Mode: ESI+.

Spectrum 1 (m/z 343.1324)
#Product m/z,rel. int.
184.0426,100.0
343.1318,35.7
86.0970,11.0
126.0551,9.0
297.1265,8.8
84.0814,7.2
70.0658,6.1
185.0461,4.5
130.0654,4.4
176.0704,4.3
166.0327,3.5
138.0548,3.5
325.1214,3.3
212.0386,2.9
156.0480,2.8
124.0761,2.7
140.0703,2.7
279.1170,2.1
Best ion formula, uncertain: C15H23N2O5S+. Retention time: 3.5 min.
Peak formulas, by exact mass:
70.0658 C4H8N+
84.0814 C5H10N+
86.0970 C5H12N+
126.0551 C6H8NO2+
130.0654 C9H8N+
176.0704 C10H10NO2+
184.0426 C8H10NO2S+
297.1265 C14H21N2O3S+
343.1318 precursor

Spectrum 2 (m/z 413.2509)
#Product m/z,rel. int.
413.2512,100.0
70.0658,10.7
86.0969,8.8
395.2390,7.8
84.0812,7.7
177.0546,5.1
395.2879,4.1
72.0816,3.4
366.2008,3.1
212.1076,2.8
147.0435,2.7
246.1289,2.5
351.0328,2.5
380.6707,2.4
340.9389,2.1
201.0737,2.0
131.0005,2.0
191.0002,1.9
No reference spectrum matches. Formula: undetermined. Low-mass fragments fit 86.0969 C5H12N+, 84.0812 C5H10N+, 72.0816 C4H10N+, 70.0658 C4H8N+. Retention time: 3.5 min.

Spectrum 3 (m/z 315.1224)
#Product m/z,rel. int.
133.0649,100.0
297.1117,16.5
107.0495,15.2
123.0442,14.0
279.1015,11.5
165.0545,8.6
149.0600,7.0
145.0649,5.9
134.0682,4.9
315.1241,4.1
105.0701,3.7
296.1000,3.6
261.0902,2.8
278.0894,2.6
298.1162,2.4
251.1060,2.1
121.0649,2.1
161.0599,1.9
Tentatively 6-Hydroxyenterolactone, O=C1OCC(Cc2cccc(O)c2)C1Cc1cc(O)ccc1O or a related isomer (C18H18O5, [M+H]+). Class: Furanoid lignans. Retention time: 3.6 min.
Peak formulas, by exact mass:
107.0495 C7H7O+
123.0442 C7H7O2+
133.0649 C9H9O+
145.0649 C10H9O+
149.0600 C9H9O2+
165.0545 C9H9O3+
279.1015 C18H15O3+
297.1117 C18H17O4+
315.1241 precursor
Ranked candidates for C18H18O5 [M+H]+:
5-Hydroxyenterolactone, O=C1OCC(Cc2cccc(O)c2)C1Cc1cc(O)cc(O)c1, p=26%
4'-Hydroxyenterolactone, O=C1OCC(Cc2ccc(O)c(O)c2)C1Cc1cccc(O)c1, p=10%
4-Hydroxyenterolactone, O=C1OCC(Cc2cccc(O)c2)C1Cc1ccc(O)c(O)c1, p=8%
6'-Hydroxyenterolactone, O=C1OCC(Cc2cc(O)ccc2O)C1Cc1cccc(O)c1, p=4%
6-Hydroxyenterolactone, O=C1OCC(Cc2cccc(O)c2)C1Cc1cc(O)ccc1O, p=4%
none of these, p=48%

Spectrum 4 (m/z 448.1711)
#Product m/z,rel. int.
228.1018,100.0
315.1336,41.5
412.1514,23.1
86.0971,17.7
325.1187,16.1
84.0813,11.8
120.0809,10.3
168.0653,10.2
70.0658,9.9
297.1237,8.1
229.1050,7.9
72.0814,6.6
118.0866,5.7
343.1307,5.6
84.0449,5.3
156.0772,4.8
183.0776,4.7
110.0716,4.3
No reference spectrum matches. Tentative formulas, best first: C21H26N3O8+ 0.64. Top candidate: [M+H]+ of C21H25N3O8. Under C21H26N3O8+: fragment formulas: 412.1514 C21H22N3O6+, 343.1307 C18H19N2O5+, 325.1187 C18H17N2O4+, 315.1336 C17H19N2O4+, 297.1237 C17H17N2O3+, 228.1018 C14H14NO2+, 183.0776 C8H11N2O3+, 168.0653 C8H10NO3+, 156.0772 C6H10N3O2+, 120.0809 C8H10N+, 118.0866 C5H12NO2+, 110.0716 C5H8N3+, 86.0971 C5H12N+, 84.0813 C5H10N+, 84.0449 C4H6NO+, 72.0814 C4H10N+, 70.0658 C4H8N+. Losses from the precursor: 2 H2O to 412.1514. Retention time: 3.4 min.

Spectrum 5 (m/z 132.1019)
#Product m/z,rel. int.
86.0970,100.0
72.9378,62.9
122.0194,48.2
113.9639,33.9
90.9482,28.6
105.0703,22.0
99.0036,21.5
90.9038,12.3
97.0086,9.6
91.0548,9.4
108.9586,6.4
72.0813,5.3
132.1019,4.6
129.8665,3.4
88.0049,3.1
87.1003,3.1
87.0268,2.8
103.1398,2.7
Tentatively Leucine, CC(C)CC(N)C(=O)O or a related isomer (C6H13NO2, [M+H]+). Much of the strong signal is not assigned to this ion. Retention time: 3.6 min.

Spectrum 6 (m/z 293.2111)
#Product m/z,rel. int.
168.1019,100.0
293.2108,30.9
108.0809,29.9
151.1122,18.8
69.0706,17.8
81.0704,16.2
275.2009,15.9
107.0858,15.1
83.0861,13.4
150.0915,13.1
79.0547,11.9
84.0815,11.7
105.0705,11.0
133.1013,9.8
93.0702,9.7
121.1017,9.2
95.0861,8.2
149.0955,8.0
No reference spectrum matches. Formula: undetermined. Losses from the precursor: H2O to 275.2009. Low-mass fragments fit 151.1122 C10H15O+, 133.1013 C10H13+, 121.1017 C9H13+, 107.0858 C8H11+, 105.0705 C8H9+, 95.0861 C7H11+, 93.0702 C7H9+, 84.0815 C5H10N+, 83.0861 C6H11+, 81.0704 C6H9+, 79.0547 C6H7+, 69.0706 C5H9+. Retention time: 3.5 min.

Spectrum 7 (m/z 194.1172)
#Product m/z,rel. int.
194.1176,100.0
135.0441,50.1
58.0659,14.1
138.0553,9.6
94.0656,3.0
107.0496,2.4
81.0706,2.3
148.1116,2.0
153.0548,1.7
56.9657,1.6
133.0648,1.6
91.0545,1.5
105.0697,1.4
[M]+ of C11H16NO2; best candidate, uncertain: (4-carboxyphenyl)methyl-trimethylazanium, C[N+](C)(C)Cc1ccc(C(=O)O)cc1. Retention time: 3.5 min.
Peak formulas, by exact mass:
58.0659 C3H8N+
81.0706 C6H9+
94.0656 C6H8N+
107.0496 C7H7O+
135.0441 C8H7O2+
138.0553 C7H8NO2+
194.1176 precursor
Ranked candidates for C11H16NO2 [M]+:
(4-carboxyphenyl)methyl-trimethylazanium, C[N+](C)(C)Cc1ccc(C(=O)O)cc1, p=55%
(3-carboxyphenyl)methyl-trimethylazanium, C[N+](C)(C)Cc1cccc(C(=O)O)c1, p=6%
none of these, p=39%

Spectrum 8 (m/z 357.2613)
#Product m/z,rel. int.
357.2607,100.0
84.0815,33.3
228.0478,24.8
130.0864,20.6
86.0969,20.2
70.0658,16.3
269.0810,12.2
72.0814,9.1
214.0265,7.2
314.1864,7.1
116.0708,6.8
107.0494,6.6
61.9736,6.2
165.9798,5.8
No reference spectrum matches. Formula: undetermined. Low-mass fragments fit 130.0864 C6H12NO2+, 116.0708 C5H10NO2+, 107.0494 C7H7O+, 86.0969 C5H12N+, 84.0815 C5H10N+, 72.0814 C4H10N+, 70.0658 C4H8N+. Retention time: 3.4 min.

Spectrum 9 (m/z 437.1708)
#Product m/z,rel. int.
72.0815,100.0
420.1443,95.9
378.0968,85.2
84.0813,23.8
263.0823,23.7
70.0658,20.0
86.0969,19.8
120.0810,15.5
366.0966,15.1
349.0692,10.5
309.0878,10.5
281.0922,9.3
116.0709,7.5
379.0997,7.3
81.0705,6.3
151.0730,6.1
Best ion formula, uncertain: C24H25N2O6+. Retention time: 3.4 min.
Peak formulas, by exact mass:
70.0658 C4H8N+
72.0815 C4H10N+
81.0705 C6H9+
84.0813 C5H10N+
86.0969 C5H12N+
116.0709 C5H10NO2+
120.0810 C8H10N+
263.0823 C16H11N2O2+
281.0922 C16H13N2O3+
309.0878 C17H13N2O4+
366.0966 C20H16NO6+
378.0968 C21H16NO6+
420.1443 C24H22NO6+

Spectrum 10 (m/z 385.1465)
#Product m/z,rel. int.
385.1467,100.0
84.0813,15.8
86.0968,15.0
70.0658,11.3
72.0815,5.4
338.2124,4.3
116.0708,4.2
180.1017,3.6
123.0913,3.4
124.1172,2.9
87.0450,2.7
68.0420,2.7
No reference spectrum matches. Tentative formulas, best first: C14H21N6O7+ 0.29. Low-mass fragments fit 123.0913 C7H11N2+, 116.0708 C5H10NO2+, 86.0968 C5H12N+, 84.0813 C5H10N+, 72.0815 C4H10N+, 70.0658 C4H8N+. Retention time: 3.4 min.

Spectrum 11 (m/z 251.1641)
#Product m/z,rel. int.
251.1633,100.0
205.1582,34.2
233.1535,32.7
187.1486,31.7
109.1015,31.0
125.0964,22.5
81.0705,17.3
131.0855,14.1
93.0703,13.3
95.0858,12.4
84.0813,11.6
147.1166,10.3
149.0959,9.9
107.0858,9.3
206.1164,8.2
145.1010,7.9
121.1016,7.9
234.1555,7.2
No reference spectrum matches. Formula: undetermined. Losses from the precursor: H2O to 233.1535, CH2O2 to 205.1582, CH2O2 + H2O to 187.1486. Low-mass fragments fit 147.1166 C11H15+, 145.1010 C11H13+, 131.0855 C10H11+, 125.0964 C8H13O+, 121.1016 C9H13+, 109.1015 C8H13+, 107.0858 C8H11+, 95.0858 C7H11+, 93.0703 C7H9+, 84.0813 C5H10N+, 81.0705 C6H9+. Retention time: 3.5 min.

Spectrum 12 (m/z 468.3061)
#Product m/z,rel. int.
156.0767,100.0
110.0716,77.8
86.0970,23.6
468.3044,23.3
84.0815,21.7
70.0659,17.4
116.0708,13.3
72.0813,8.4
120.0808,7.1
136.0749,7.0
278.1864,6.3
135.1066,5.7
C24H42N3O6+; most likely C24H41N3O6 as [M+H]+. No structure assigned. Class: Carboxylic acids and derivatives. A better scan would help confirm this. Retention time: 3.5 min.
Peak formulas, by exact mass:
70.0659 C4H8N+
72.0813 C4H10N+
84.0815 C5H10N+
86.0970 C5H12N+
110.0716 C5H8N3+
116.0708 C5H10NO2+
120.0808 C8H10N+
136.0749 C8H10NO+
156.0767 C6H10N3O2+
278.1864 C15H24N3O2+
468.3044 precursor

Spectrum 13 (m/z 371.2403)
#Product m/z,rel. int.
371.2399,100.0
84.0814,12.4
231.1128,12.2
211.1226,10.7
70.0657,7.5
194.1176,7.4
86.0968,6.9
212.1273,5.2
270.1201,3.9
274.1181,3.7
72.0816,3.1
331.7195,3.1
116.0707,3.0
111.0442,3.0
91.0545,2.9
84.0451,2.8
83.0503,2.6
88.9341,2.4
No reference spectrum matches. Formula: undetermined. Low-mass fragments fit 116.0707 C5H10NO2+, 111.0442 C6H7O2+, 91.0545 C7H7+, 86.0968 C5H12N+, 84.0814 C5H10N+, 84.0451 C4H6NO+, 72.0816 C4H10N+, 70.0657 C4H8N+. Retention time: 3.5 min.

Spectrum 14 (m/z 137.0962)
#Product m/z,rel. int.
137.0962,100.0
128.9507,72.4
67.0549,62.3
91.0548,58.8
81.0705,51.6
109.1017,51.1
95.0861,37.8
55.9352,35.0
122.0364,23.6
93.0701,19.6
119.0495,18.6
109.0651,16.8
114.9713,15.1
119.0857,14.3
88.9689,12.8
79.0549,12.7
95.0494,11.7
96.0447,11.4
The ion is C9H13O+. Retention time: 3.5 min.
Peak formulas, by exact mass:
67.0549 C5H7+
79.0549 C6H7+
81.0705 C6H9+
91.0548 C7H7+
93.0701 C7H9+
95.0494 C6H7O+
95.0861 C7H11+
109.0651 C7H9O+
109.1017 C8H13+
119.0857 C9H11+
137.0962 precursor

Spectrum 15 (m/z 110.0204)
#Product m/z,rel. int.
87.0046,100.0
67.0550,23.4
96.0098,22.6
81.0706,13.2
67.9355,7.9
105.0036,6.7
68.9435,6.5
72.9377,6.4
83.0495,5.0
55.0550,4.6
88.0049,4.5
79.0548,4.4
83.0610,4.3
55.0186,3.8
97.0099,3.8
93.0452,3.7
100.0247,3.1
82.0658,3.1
Probably not a sample metabolite as such: magnesium adduct ion, MgC2H4N3O+. A better scan would help confirm this. Retention time: 3.5 min.

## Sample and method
Organism: Rattus norvegicus
Mass spectrometer: Q Exactive
Study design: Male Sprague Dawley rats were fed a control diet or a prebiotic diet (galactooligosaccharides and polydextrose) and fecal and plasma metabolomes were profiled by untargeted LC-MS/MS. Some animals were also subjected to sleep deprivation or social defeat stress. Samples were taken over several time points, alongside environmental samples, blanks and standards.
Treatment: prebiotic diet (GOS and polydextrose)
Strain: Sprague Dawley
Method: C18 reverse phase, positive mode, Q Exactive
Latitude and longitude as deposited: 42.06 N, 87.67 W
Time: time point 1
Material: feces
Extract: methanol-water methanol-water (1:1)
Study: ONR Primary - Stool and Plasma
MassIVE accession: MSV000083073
